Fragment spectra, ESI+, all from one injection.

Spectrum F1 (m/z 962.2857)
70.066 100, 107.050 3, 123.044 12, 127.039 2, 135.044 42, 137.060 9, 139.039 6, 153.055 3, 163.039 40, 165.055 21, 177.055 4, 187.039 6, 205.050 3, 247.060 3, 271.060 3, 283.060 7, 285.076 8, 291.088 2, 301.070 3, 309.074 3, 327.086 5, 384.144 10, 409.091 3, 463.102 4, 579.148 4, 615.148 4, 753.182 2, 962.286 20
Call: Fragments with one fitting formula: 139.039 C7H7O3+, 123.044 C7H7O2+. Energy setting: 27.5.

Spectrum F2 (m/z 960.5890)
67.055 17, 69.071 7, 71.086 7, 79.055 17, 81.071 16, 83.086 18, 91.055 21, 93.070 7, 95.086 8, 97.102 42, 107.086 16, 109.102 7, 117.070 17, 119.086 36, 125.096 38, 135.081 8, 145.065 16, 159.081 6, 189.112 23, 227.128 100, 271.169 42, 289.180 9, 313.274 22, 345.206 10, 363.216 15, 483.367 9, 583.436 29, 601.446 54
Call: Fragments with one fitting formula: 125.096 C8H13O+, 119.086 C9H11+, 117.070 C9H9+, 97.102 C7H13+, 91.055 C7H7+. Energy setting: 27.5.

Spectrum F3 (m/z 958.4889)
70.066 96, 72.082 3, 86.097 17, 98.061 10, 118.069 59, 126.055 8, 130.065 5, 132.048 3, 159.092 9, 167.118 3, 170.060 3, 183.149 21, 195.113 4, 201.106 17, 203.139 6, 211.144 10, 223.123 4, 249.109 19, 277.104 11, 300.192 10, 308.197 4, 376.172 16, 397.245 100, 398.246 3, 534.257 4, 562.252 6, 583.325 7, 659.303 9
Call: Fragments with one fitting formula: 159.092 C10H11N2+, 130.065 C9H8N+, 126.055 C6H8NO2+, 98.061 C5H8NO+. Energy setting: 27.5.

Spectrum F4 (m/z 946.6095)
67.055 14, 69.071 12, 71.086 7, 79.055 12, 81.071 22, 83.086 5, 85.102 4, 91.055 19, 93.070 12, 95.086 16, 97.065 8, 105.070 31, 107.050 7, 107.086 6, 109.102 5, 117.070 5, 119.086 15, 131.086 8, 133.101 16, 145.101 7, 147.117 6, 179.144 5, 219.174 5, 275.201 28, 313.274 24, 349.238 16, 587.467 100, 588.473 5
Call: Fragments with one fitting formula: 133.101 C10H13+, 119.086 C9H11+, 105.070 C8H9+, 95.086 C7H11+, 93.070 C7H9+. Energy setting: 27.5.

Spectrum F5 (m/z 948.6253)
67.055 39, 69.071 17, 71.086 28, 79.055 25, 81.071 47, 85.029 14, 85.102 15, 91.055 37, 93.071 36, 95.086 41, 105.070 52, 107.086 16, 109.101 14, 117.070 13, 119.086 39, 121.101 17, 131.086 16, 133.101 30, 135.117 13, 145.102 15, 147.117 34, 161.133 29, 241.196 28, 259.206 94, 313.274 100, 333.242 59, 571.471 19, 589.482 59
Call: Fragments with one fitting formula: 147.117 C11H15+, 133.101 C10H13+, 119.086 C9H11+, 105.070 C8H9+, 95.086 C7H11+. Energy setting: 27.5.

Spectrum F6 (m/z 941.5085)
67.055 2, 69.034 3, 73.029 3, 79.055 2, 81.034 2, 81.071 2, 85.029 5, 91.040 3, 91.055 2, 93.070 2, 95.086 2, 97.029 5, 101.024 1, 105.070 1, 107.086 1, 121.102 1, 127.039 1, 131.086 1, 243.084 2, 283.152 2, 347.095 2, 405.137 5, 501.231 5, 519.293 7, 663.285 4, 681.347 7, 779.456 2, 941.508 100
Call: Losses from the precursor: C6H10O5 to 779.456. Fragments: 681.347 C33H54NaO13+, 519.293 C27H44NaO8+, 501.231 C22H38NaO11+, 405.137 C15H26NaO11+. C46H78NaO18+; most likely C46H78O18 as [M+Na]+. No structure assigned. (p = 0.75). Energy setting: 27.5.

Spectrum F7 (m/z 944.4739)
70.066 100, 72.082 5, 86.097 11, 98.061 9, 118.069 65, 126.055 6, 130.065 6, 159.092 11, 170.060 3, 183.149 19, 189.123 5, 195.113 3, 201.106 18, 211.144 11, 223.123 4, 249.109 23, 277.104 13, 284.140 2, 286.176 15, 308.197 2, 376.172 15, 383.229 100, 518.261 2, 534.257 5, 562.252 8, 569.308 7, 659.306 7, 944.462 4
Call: Fragments with one fitting formula: 159.092 C10H11N2+, 130.065 C9H8N+, 126.055 C6H8NO2+, 98.061 C5H8NO+. Energy setting: 27.5.

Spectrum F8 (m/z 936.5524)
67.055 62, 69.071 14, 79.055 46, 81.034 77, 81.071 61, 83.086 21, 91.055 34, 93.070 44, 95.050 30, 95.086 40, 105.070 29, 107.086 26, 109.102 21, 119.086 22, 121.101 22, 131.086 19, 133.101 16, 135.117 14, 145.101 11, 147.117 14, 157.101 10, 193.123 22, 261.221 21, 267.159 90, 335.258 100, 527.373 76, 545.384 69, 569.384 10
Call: Fragments with one fitting formula: 105.070 C8H9+, 95.086 C7H11+, 95.050 C6H7O+, 93.070 C7H9+, 91.055 C7H7+. Energy setting: 27.5.

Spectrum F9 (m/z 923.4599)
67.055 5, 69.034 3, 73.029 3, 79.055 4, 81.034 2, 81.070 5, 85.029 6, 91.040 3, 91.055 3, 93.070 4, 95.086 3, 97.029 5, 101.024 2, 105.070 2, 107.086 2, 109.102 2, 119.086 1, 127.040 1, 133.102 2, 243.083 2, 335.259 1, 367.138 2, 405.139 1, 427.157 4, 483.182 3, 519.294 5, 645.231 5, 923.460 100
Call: Fragments with one fitting formula: 97.029 C5H5O2+, 93.070 C7H9+, 91.040 C3H7O3+, 81.070 C6H9+, 79.055 C6H7+. Energy setting: 27.5.

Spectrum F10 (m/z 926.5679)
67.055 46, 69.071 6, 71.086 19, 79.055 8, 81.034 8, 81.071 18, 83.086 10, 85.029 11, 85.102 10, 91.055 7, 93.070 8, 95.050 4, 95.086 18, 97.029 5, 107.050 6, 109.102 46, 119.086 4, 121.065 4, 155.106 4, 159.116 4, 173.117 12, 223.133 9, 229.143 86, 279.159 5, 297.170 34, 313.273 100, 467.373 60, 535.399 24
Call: Fragments with one fitting formula: 173.117 C9H17O3+, 109.102 C8H13+, 95.086 C7H11+, 85.102 C6H13+, 83.086 C6H11+. Energy setting: 27.5.

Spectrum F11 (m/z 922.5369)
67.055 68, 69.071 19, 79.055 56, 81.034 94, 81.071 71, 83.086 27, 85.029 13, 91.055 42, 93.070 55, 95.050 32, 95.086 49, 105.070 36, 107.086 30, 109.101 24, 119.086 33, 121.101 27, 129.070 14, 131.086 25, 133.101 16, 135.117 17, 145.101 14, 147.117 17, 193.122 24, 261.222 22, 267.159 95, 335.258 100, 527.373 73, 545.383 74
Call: Fragments with one fitting formula: 119.086 C9H11+, 105.070 C8H9+, 95.086 C7H11+, 93.070 C7H9+, 91.055 C7H7+. Energy setting: 27.5.

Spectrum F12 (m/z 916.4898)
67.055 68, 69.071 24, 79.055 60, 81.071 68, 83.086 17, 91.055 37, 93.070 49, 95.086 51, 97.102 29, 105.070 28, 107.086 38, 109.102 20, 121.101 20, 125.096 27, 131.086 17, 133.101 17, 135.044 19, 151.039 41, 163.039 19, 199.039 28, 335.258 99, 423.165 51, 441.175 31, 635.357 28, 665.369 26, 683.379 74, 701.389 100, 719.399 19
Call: Assigned ions: 335.258 C21H35O3+, 81.071 C6H9+, 79.055 C6H7+, 67.055 C5H7+. Ion formula probably C45H74NO18+. (p = 0.56). Energy setting: 27.5.

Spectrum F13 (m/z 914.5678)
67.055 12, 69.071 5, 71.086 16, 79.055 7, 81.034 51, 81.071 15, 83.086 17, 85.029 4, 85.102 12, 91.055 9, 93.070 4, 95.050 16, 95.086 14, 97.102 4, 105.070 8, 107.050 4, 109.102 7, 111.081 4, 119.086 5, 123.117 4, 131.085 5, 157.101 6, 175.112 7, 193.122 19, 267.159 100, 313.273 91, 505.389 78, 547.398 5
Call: Fragments with one fitting formula: 109.102 C8H13+, 105.070 C8H9+, 95.086 C7H11+, 95.050 C6H7O+, 91.055 C7H7+. Energy setting: 27.5.

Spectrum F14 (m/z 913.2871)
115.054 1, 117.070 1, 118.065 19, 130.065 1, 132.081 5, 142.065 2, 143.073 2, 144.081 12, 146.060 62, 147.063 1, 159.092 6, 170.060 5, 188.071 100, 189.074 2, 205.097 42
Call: Fragments with one fitting formula: 159.092 C10H11N2+, 144.081 C10H10N+, 132.081 C9H10N+, 118.065 C8H8N+. Energy setting: 27.5.

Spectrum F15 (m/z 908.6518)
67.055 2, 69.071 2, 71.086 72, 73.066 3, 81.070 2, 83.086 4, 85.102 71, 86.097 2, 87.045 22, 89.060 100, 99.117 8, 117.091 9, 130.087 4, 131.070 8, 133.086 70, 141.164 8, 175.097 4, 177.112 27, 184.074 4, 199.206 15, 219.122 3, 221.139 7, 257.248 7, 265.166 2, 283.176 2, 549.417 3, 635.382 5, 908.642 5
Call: Fragment formulas: 177.112 C8H17O4+, 133.086 C6H13O3+, 89.060 C4H9O2+, 87.045 C4H7O2+, 85.102 C6H13+, 71.086 C5H11+. [M+NH4]+ of C44H90O17; a weak lead is CCCCCCCCCCCCOCCOCCOCCOCCOCCOCCOCCOCCOCCOCCOCCOCCOCCOCCOCCOCCO or something close to it. (p = 0.51). Energy setting: 27.5.
Structure candidates for C44H90O17 [M+NH4]+, most likely first: CCCCCCCCCCCCOCCOCCOCCOCCOCCOCCOCCOCCOCCOCCOCCOCCOCCOCCOCCOCCO, p=25%; other, p=75%

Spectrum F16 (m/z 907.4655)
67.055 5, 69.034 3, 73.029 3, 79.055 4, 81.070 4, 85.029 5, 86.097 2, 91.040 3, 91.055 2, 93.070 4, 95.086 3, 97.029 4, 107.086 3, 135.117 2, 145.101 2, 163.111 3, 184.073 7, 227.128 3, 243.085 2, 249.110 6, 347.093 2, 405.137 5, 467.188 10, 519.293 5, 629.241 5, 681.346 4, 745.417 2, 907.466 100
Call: Fragments with one fitting formula: 97.029 C5H5O2+, 95.086 C7H11+, 93.070 C7H9+, 91.040 C3H7O3+, 81.070 C6H9+. Energy setting: 27.5.

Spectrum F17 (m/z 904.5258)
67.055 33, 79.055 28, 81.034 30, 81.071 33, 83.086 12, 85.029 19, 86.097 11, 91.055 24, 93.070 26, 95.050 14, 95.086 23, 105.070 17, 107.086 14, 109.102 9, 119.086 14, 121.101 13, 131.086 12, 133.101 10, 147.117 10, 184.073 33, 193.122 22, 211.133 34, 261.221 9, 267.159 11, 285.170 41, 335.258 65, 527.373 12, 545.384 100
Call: Fragments with one fitting formula: 119.086 C9H11+, 105.070 C8H9+, 95.086 C7H11+, 93.070 C7H9+, 91.055 C7H7+. Energy setting: 27.5.

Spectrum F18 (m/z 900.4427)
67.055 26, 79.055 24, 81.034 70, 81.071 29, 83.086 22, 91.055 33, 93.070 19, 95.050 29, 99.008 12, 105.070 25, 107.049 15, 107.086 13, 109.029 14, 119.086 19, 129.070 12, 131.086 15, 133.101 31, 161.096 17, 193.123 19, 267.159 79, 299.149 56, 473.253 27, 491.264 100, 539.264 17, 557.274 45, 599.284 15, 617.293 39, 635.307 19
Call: Fragments with one fitting formula: 133.101 C10H13+, 119.086 C9H11+, 105.070 C8H9+, 95.050 C6H7O+, 91.055 C7H7+. Energy setting: 27.5.

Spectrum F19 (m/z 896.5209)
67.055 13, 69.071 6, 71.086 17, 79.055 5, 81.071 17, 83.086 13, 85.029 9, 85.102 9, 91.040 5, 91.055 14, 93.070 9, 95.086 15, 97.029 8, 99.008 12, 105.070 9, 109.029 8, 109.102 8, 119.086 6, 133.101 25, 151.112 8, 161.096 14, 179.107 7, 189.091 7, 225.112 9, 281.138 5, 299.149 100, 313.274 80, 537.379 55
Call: Fragments: 537.379 C31H53O7+, 313.274 C19H37O3+, 299.149 C15H23O6+. C43H78NO18+; most likely C43H74O18 as [M+NH4]+. No structure assigned. (p = 0.90). Energy setting: 27.5.

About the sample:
Study organism: Tamarindus indica
MS platform: Q Exactive
Title: Reference metabolome of Tamarindus indica, several tissues, redundant spectra removed
